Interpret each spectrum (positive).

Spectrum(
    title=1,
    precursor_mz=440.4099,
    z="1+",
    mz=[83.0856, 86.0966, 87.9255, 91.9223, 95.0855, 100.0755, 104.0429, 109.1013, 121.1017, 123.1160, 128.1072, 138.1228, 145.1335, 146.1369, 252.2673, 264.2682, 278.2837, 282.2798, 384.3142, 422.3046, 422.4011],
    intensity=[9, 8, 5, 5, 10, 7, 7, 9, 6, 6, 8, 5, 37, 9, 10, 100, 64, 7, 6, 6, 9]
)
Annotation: Probably Cer 27:1;O2, C27H53NO3, as [M+H]+. Estimated probability 0.76. RT = 426 s.
Peak assignments: 422.4011 = C27H52NO2+ (H2O lost); 282.2798 = C18H36NO+; 278.2837 = C19H36N+; 264.2682 = C18H34N+; 128.1072 = C7H14NO+; 123.1160 = C9H15+; 121.1017 = C9H13+; 109.1013 = C8H13+; 100.0755 = C5H10NO+; 95.0855 = C7H11+; 86.0966 = C5H12N+; 83.0856 = C6H11+

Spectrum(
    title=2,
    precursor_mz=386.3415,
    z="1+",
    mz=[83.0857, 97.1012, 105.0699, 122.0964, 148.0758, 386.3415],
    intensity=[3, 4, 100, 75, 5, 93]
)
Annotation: Tentatively the lipid FA 18:1 amide of phenethylamine (C26H43NO, [M+H]+). Estimated probability 0.54. RT = 429 s.
Peak assignments: 386.3415 = C26H44NO+ (precursor); 148.0758 = C9H10NO+; 122.0964 = C8H12N+; 105.0699 = C8H9+

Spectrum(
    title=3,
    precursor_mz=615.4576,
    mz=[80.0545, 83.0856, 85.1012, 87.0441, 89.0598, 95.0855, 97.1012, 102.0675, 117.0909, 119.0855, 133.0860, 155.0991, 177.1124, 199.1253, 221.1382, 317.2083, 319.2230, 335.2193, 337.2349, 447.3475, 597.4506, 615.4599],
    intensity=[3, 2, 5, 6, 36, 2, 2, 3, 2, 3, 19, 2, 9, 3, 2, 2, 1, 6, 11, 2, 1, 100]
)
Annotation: Ion formula probably C36H64NaO6+. This scan alone may not settle the call. Estimated probability 0.80. RT = 429 s.
Peak assignments: 615.4599 = C36H64NaO6+ (precursor); 447.3475 = C28H47O4+; 337.2349 = C18H34NaO4+; 335.2193 = C18H32NaO4+; 317.2083 = C18H30NaO3+; 119.0855 = C9H11+; 117.0909 = C6H13O2+; 97.1012 = C7H13+; 95.0855 = C7H11+; 87.0441 = C4H7O2+; 85.1012 = C6H13+; 83.0856 = C6H11+

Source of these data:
Organism: Homo sapiens
MS platform: Q Exactive
Sample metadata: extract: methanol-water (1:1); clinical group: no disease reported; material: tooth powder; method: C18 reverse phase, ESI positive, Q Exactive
Study: phase2 1000 teeth
Keywords: Teeth, Stains
